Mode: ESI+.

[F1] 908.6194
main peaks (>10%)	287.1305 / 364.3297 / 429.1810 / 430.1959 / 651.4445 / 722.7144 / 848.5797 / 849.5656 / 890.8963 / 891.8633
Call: Best ion formula, uncertain: C47H91NO13P+. A better scan would help confirm this. Elutes at 53.3 min.

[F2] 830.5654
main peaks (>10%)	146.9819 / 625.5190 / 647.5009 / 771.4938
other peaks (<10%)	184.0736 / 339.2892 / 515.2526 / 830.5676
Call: Likely formula C46H82NO8P ([M+Na]+, ion C46H82NNaO8P+). Class: Glycerophospholipids. Estimated probability 0.78. Elutes at 53.3 min.
Peaks: m/z 830.5676 C46H82NNaO8P+ precursor | m/z 771.4938 C43H73NaO8P+ loss of C3H9N | m/z 146.9819 C2H5NaO4P+

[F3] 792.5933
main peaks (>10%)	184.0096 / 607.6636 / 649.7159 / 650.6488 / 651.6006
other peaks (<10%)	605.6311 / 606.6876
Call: Best ion formula, uncertain: C46H83NO7P+. A better scan would help confirm this. Some main peaks are unassigned, so the spectrum may be mixed. Elutes at 53.4 min.

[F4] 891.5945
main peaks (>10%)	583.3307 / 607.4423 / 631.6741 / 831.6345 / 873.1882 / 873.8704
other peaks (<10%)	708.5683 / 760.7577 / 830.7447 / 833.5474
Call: Tentatively the lipid PI 38:2 (C47H87O13P, [M+H]+). A better scan would help confirm this. Estimated probability 0.69. Elutes at 53.5 min.
Peaks: m/z 607.4423 C32H63O10+

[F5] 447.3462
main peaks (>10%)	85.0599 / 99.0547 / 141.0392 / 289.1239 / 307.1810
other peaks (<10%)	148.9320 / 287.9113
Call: Best ion formula, uncertain: C28H47O4+. A better scan would help confirm this. Some main peaks are unassigned, so the spectrum may be mixed. Elutes at 53.5 min.

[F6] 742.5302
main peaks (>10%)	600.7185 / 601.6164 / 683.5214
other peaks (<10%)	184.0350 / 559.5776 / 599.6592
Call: Best ion formula, uncertain: C41H75NO8P+. The selected precursor is its M+2 isotope peak. Elutes at 53.5 min.

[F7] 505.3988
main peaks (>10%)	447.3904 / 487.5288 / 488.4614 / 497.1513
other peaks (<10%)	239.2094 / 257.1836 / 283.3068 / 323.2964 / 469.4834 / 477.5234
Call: Best ion formula, uncertain: C30H53N2O4+. A better scan would help confirm this. Elutes at 53.9 min.

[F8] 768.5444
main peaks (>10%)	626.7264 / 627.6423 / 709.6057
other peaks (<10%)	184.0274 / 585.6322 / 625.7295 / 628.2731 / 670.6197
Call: Composition C43H77NO8P+; not identified further. The selected precursor is its M+2 isotope peak. Elutes at 53.9 min.

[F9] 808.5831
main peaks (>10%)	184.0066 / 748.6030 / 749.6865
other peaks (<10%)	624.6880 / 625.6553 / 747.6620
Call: Tentatively the lipid PC 38:5 (C46H82NO8P, [M+H]+). Estimated probability 0.53. Elutes at 54.1 min.

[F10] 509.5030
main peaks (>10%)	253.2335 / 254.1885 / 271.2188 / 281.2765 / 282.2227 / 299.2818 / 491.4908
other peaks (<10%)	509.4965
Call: Composition C32H65N2O2+; not identified further. A better scan would help confirm this. Some main peaks are unassigned, so the spectrum may be mixed. Elutes at 54.1 min.

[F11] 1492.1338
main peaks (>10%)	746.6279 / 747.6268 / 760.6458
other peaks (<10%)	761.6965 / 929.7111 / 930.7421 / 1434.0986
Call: Best ion formula, uncertain: C82H161N2O16P2+. This ion alone may not settle the call. Some main peaks are unassigned, so the spectrum may be mixed. Elutes at 54.2 min.

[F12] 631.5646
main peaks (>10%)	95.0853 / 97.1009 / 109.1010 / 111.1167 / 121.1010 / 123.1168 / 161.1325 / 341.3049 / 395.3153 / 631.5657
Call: Likely formula C41H76O5 ([M+H-H2O]+, ion C41H75O4+). Class: Glycerolipids. Estimated probability 0.91. Elutes at 54.2 min.
Peaks: m/z 631.5657 C41H75O4+ precursor | m/z 395.3153 C24H43O4+ | m/z 341.3049 C21H41O3+ | m/z 161.1325 C12H17+ | m/z 123.1168 C9H15+ | m/z 121.1010 C9H13+ | m/z 111.1167 C8H15+ | m/z 109.1010 C8H13+ | m/z 97.1009 C7H13+ | m/z 95.0853 C7H11+

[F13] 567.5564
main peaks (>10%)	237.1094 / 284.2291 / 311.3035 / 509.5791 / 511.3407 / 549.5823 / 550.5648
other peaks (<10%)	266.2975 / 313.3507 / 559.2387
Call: Likely inorganic or metal-containing ion. A better scan would help confirm this. Estimated probability 0.78. Elutes at 54.3 min.

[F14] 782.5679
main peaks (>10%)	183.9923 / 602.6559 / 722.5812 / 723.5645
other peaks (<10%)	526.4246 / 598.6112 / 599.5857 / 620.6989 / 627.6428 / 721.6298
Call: Best ion formula, uncertain: C44H81NO8P+. Class: Glycerophospholipids. A better scan would help confirm this. Estimated probability 0.86. Elutes at 54.4 min.
Peaks: m/z 183.9923 C7H5O4P+•

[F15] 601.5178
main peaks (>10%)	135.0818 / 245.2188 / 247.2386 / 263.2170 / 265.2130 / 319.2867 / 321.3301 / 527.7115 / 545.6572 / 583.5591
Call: Best ion formula, uncertain: C39H69O4+. A better scan would help confirm this. Elutes at 54.4 min.

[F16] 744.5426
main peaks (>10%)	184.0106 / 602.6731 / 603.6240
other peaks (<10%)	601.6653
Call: Best ion formula, uncertain: C41H77NO8P+. The selected precursor is its M+2 isotope peak. Elutes at 54.5 min.

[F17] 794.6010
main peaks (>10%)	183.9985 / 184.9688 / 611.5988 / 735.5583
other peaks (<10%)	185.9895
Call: Best ion formula, uncertain: C46H85NO7P+. A better scan would help confirm this. Elutes at 54.6 min.

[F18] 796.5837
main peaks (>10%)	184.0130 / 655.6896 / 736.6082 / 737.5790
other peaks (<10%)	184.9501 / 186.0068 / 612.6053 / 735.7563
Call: Best ion formula, uncertain: C45H83NO8P+. A better scan would help confirm this. Estimated probability 0.77. Elutes at 54.7 min.

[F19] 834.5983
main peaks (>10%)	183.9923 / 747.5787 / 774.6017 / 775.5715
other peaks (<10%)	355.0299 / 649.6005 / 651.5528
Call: Best ion formula, uncertain: C48H85NO8P+. A better scan would help confirm this. Estimated probability 0.69. Elutes at 54.9 min.
Peaks: m/z 183.9923 C7H5O4P+•

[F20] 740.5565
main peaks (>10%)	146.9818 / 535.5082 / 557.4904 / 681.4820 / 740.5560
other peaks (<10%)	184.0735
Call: Tentatively the lipid PC O-32:1 (C40H80NO7P, [M+Na]+). Estimated probability 0.55. Elutes at 55.0 min.
Peaks: m/z 740.5560 C40H80NNaO7P+ precursor | m/z 681.4820 C37H71NaO7P+ loss of C3H9N | m/z 146.9818 C2H5NaO4P+

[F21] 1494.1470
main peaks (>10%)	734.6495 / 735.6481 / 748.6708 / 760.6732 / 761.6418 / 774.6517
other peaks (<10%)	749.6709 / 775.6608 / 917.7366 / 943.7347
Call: Best ion formula, uncertain: C80H164N2NaO16P2+. This ion alone may not settle the call. Some main peaks are unassigned, so the spectrum may be mixed. Elutes at 55.2 min.

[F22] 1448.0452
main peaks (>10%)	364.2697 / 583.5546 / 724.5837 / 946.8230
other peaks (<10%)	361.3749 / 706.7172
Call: Best ion formula, uncertain: C82H149N2O14P2+. This ion alone may not settle the call. Some main peaks are unassigned, so the spectrum may be mixed. Elutes at 55.3 min.

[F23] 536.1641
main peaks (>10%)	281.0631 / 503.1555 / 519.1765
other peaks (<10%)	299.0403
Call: Likely siloxane background ion. A better scan would help confirm this. Estimated probability 0.93. Elutes at 55.4 min.

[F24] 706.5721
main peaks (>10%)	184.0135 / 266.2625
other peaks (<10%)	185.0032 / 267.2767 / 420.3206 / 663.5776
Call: Best ion formula, uncertain: C39H81NO7P+. A better scan would help confirm this. Estimated probability 0.70. Elutes at 55.5 min.

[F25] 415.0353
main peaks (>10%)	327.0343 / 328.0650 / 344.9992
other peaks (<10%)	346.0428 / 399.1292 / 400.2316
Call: Likely inorganic or metal-containing ion. A better scan would help confirm this. Estimated probability 0.78. Elutes at 55.5 min.

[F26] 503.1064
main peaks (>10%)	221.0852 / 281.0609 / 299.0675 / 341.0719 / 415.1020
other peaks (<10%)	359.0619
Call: Likely siloxane background ion. A better scan would help confirm this. Estimated probability 0.93. Elutes at 55.5 min.

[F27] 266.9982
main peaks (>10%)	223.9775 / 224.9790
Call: Likely inorganic or metal-containing ion. A better scan would help confirm this. Estimated probability 0.78. Elutes at 55.5 min.

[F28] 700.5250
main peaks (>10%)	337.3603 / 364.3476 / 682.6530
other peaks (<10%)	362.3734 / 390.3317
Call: Best ion formula, uncertain: C39H75NO7P+. A better scan would help confirm this. Some main peaks are unassigned, so the spectrum may be mixed. Elutes at 55.6 min.

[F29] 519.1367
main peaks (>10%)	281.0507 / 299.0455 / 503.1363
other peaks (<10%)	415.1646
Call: Likely siloxane background ion. A better scan would help confirm this. Estimated probability 0.93. Elutes at 55.6 min.

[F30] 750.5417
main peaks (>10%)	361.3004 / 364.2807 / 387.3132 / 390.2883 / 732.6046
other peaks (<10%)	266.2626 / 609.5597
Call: Best ion formula, uncertain: C43H77NO7P+. A better scan would help confirm this. Estimated probability 0.73. Elutes at 55.6 min.
Peaks: m/z 609.5597 C42H73O2+ | m/z 387.3132 C25H41NO2+•

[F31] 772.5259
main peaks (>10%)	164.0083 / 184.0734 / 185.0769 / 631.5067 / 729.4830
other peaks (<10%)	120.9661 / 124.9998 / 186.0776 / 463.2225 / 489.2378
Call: Best ion formula, uncertain: C43H76NNaO7P+. Class: Glycerophospholipids. Estimated probability 0.76. Elutes at 55.8 min.
Peaks: m/z 729.4830 C41H71NaO7P+ loss of C2H5N | m/z 164.0083 C2H8NNaO4P+

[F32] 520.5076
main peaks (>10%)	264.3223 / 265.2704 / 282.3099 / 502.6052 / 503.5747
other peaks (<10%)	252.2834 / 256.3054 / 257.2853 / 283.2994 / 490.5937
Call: Composition C34H66NO2+; not identified further. A better scan would help confirm this. Some main peaks are unassigned, so the spectrum may be mixed. Elutes at 55.9 min.

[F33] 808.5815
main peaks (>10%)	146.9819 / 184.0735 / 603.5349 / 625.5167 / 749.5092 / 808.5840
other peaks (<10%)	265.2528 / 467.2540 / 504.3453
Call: Tentatively the lipid PC 36:2 (C44H84NO8P, [M+Na]+). A better scan would help confirm this. Estimated probability 0.66. Elutes at 55.9 min.
Peaks: m/z 808.5840 C44H84NNaO8P+ precursor | m/z 749.5092 C41H75NaO8P+ loss of C3H9N | m/z 603.5349 C39H71O4+ | m/z 467.2540 C23H41NaO6P+ | m/z 265.2528 C18H33O+ | m/z 146.9819 C2H5NaO4P+

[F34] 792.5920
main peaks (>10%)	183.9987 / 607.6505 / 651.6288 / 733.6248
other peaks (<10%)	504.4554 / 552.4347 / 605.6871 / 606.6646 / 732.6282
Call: Best ion formula, uncertain: C46H83NO7P+. A better scan would help confirm this. Elutes at 56.0 min.

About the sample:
Organism or sample type: Homo sapiens
MS platform: LTQ Orbitrap Velos
Study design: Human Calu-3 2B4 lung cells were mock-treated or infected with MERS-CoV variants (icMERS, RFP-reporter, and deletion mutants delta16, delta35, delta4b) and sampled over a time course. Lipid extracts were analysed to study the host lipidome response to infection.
Run details: treatment: MERS-CoV expressing RFP infection; time: 3 hours; material: Calu-3 2B4 cells; method: lipidomics, positive mode
Title: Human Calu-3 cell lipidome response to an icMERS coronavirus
